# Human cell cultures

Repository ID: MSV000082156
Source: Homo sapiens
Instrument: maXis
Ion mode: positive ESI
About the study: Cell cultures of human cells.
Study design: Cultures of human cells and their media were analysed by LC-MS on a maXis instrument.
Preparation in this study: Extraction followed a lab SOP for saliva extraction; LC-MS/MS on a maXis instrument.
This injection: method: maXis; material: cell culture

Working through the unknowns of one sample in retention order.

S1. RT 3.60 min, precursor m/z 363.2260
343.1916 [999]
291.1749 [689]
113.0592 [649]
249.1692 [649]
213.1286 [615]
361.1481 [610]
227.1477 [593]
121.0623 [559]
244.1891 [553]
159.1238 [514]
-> No formula scored well. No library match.

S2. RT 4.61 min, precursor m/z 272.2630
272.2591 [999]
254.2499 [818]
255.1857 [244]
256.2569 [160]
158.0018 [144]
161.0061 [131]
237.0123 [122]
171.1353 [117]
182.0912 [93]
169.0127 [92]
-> Tentative composition C16H34NO2+. A better scan would help confirm this.

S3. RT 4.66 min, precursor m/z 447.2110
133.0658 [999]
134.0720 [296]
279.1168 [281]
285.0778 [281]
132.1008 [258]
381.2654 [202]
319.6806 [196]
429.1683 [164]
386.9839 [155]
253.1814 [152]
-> Ranked ion formulas (unconfirmed): C30H27N2O2+, score 0.13. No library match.

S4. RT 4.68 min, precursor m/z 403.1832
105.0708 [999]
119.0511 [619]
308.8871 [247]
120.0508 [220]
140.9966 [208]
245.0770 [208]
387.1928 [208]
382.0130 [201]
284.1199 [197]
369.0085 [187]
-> Fragments with one fitting formula: 105.0708 C8H9+. No formula scored well. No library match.

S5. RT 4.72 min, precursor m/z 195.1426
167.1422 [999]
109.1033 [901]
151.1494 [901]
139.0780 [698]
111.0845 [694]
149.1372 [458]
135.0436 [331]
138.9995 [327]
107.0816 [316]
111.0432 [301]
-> Precursor loses CH2O2 to 149.1372, C4H8 to 139.0780. No formula scored well. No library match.

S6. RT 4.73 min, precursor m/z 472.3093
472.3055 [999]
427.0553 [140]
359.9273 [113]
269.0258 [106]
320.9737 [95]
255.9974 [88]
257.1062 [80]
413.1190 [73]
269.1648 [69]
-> Tentative composition C26H43NNaO5+. Another ion of the same compound would help confirm this.

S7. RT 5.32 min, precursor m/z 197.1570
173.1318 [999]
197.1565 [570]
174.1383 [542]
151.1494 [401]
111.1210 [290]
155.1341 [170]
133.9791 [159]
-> Precursor loses CH2O2 to 151.1494. Fragments with one fitting formula: 151.1494 C11H19+. No formula scored well. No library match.

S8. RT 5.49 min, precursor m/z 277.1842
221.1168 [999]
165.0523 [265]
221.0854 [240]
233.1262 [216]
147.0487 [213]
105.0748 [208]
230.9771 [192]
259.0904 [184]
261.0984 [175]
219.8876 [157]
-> Tentative composition C17H25O3+. This spectrum alone may not be enough to confirm it. Much of the strong signal is not assigned to this ion.
